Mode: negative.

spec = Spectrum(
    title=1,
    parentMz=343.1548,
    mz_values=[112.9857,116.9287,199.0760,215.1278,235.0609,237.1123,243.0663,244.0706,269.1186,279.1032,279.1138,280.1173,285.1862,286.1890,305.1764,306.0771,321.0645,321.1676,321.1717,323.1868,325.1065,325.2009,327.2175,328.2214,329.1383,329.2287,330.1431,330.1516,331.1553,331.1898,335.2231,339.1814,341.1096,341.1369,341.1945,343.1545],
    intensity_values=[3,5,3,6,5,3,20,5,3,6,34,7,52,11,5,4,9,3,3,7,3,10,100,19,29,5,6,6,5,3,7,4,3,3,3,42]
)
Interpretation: The ion is C20H23O5-. This scan alone may not settle the call. Some main peaks are unassigned, so the spectrum may be mixed.

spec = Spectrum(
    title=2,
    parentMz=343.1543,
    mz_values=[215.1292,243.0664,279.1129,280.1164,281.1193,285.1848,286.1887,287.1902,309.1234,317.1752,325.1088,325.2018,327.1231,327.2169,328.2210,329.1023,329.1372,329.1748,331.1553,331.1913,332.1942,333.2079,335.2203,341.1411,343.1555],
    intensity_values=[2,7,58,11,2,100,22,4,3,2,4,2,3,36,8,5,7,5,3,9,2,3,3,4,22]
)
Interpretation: Tentative composition C20H23O5-. This scan alone may not settle the call. Some main peaks are unassigned, so the spectrum may be mixed.

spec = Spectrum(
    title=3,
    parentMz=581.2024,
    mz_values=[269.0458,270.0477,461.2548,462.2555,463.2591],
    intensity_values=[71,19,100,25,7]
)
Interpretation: The ion is C31H33O11-. This scan alone may not settle the call. Some main peaks are unassigned, so the spectrum may be mixed.

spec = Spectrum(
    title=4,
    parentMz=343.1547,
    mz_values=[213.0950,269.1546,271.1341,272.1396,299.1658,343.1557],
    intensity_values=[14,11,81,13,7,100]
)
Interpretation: Ion C20H23O5-, likely [M-H]- of C20H24O5; structure open. CE 50.
Annotated peaks: 343.1557 = C20H23O5- precursor; 299.1658 = C19H23O3- (CO2 lost); 271.1341 = C17H19O3- (C3H4O2 lost); 269.1546 = C18H21O2- (C2H2O3 lost)

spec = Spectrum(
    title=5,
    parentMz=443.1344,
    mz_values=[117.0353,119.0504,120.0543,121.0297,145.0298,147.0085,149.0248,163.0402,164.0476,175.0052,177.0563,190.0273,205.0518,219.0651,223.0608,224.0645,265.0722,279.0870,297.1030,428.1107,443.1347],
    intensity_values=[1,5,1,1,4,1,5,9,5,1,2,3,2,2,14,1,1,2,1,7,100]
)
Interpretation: Tentative composition C23H23O9-. CE 50.
Annotated peaks: 443.1347 = C23H23O9- precursor; 428.1107 = C22H20O9-•; 279.0870 = C14H15O6-; 265.0722 = C13H13O6-; 223.0608 = C11H11O5-; 190.0273 = C10H6O4-•; 177.0563 = C10H9O3-; 164.0476 = C9H8O3-•; 163.0402 = C9H7O3-; 149.0248 = C8H5O3-; 145.0298 = C9H5O2-; 121.0297 = C7H5O2-; 119.0504 = C8H7O-; 117.0353 = C8H5O-

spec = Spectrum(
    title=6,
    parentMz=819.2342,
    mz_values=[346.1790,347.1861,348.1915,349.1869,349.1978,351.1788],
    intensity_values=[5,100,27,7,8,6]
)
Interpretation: Smiglaside C (Not validated), COc1cc(C=CC(=O)OCC2OC(CO)(OC3OC(COC(C)=O)C(OC(C)=O)C(O)C3OC(C)=O)C(OC(=O)C=Cc3ccc(O)c(OC)c3)C2O)ccc1O or a close isomer (C38H44O20, [M-H]-). Likely class: Carboxylic acids and derivatives. This scan alone may not settle the call.
Annotated peaks: 349.1869 = C16H29O8-; 347.1861 = C20H27O5-
Chance of each structure for C38H44O20 [M-H]-: 19% COc1cc(C=CC(=O)OCC2OC(COC(C)=O)(OC3OC(COC(C)=O)C(O)C(O)C3O)C(OC(=O)C=Cc3ccc(O)c(OC)c3)C2OC(C)=O)ccc1O; 7% Smiglaside C (Not validated), COc1cc(C=CC(=O)OCC2OC(CO)(OC3OC(COC(C)=O)C(OC(C)=O)C(O)C3OC(C)=O)C(OC(=O)C=Cc3ccc(O)c(OC)c3)C2O)ccc1O; 5% COc1cc(C=CC(=O)OCC2OC(COC(C)=O)(OC3OC(COC(C)=O)C(O)C(O)C3OC(C)=O)C(OC(=O)C=Cc3ccc(O)c(OC)c3)C2O)ccc1O; 69% something else

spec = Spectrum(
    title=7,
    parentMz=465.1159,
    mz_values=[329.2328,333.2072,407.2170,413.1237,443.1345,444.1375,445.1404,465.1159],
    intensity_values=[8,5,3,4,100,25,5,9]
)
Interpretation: Tentative composition C23H22NaO9-. Another ion of the same compound would help confirm this. Some main peaks are unassigned, so the spectrum may be mixed.

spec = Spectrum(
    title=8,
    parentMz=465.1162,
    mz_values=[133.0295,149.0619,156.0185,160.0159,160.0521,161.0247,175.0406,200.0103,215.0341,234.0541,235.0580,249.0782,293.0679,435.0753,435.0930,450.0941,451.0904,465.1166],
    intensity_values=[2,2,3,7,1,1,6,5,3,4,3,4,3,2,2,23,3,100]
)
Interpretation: [M+Na-2H]- of C23H24O9; a weak lead is Diferuloyl glycerol, COc1cc(C=CC(=O)OCC(O)COC(=O)C=Cc2ccc(O)c(OC)c2)ccc1O or something close to it. Another ion of the same compound would help confirm this. CE 50.
Annotated peaks: 465.1166 = C23H22NaO9- precursor; 450.0941 = C22H19NaO9-•; 235.0580 = C10H12NaO5-; 234.0541 = C12H10O5-•; 215.0341 = C12H7O4-; 175.0406 = C10H7O3-; 161.0247 = C9H5O3-; 156.0185 = C8H5NaO2-•; 133.0295 = C8H5O2-

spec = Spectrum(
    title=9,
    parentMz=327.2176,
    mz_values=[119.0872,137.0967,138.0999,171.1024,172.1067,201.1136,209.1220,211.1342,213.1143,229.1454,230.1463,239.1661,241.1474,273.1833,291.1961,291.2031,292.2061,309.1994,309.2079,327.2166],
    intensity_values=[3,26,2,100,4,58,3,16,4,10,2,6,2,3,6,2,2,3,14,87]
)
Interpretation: Tentatively the lipid FA 18:2;O3 (C18H32O5, [M-H]-). CE 50.
Annotated peaks: 327.2166 = C18H31O5- precursor; 309.2079 = C18H29O4- (H2O lost); 291.1961 = C18H27O3- (2 H2O lost); 239.1661 = C14H23O3- (C4H8O2 lost); 229.1454 = C12H21O4- (C6H10O lost); 211.1342 = C12H19O3-; 201.1136 = C10H17O4-; 171.1024 = C9H15O3-; 137.0967 = C9H13O-

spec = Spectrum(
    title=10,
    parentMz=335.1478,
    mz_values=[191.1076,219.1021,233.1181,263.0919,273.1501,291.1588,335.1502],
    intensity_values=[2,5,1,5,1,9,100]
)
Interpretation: Tentative composition C18H23O6-. CE 50.
Annotated peaks: 335.1502 = C18H23O6- precursor; 273.1501 = C17H21O3- (CH2O3 lost); 263.0919 = C14H15O5- (C4H8O lost); 233.1181 = C14H17O3-; 219.1021 = C13H15O3-; 191.1076 = C12H15O2-

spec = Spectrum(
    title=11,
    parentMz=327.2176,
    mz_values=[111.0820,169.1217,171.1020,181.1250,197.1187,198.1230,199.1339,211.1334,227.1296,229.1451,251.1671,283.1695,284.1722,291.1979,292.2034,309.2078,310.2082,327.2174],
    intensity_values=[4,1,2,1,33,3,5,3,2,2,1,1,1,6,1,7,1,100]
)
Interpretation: Ion C18H31O5-, likely [M-H]- of C18H32O5; structure open. CE 50.
Annotated peaks: 327.2174 = C18H31O5- precursor; 309.2078 = C18H29O4- (H2O lost); 229.1451 = C12H21O4- (C6H10O lost); 227.1296 = C12H19O4-; 211.1334 = C12H19O3-; 199.1339 = C11H19O3-; 197.1187 = C11H17O3-; 171.1020 = C9H15O3-; 111.0820 = C7H11O-

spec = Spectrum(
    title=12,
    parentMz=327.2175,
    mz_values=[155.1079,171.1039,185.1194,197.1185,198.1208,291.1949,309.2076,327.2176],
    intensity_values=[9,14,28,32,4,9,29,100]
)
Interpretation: Ion C18H31O5-, likely [M-H]- of C18H32O5; structure open. This scan alone may not settle the call. CE 50.
Annotated peaks: 327.2176 = C18H31O5- precursor; 309.2076 = C18H29O4- (H2O lost); 197.1185 = C11H17O3-; 155.1079 = C9H15O2-

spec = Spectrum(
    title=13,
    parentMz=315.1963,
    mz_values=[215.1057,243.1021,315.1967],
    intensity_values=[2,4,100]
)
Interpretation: Ion C20H27O3-, likely [M-H]- of C20H28O3; structure open. This scan alone may not settle the call. CE 50.
Annotated peaks: 315.1967 = C20H27O3- precursor; 243.1021 = C15H15O3- (C5H12 lost)

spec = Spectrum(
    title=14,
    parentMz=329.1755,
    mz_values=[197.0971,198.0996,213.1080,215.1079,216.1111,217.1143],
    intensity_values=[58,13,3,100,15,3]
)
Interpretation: Ion C20H25O4-, likely [M-H]- of C20H26O4; structure open.
Annotated peaks: 215.1079 = C14H15O2-; 197.0971 = C14H13O-

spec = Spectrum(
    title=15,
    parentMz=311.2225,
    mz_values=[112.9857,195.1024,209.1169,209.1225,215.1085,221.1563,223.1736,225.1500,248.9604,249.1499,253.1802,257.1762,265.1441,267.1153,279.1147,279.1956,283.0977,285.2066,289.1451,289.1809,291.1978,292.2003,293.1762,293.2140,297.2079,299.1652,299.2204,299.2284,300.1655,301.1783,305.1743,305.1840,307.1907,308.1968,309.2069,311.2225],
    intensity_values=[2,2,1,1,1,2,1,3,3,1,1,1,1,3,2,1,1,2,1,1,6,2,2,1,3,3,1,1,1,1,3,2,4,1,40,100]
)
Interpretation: Ion C18H31O4-, likely [M-H]- of C18H32O4; structure open.

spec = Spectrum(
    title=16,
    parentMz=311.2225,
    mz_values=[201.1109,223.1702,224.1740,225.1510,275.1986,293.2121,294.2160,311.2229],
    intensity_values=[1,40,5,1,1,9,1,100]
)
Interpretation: Ion C18H31O4-, likely [M-H]- of C18H32O4; structure open. CE 50.
Annotated peaks: 311.2229 = C18H31O4- precursor; 293.2121 = C18H29O3- (H2O lost); 223.1702 = C14H23O2- (C4H8O2 lost)
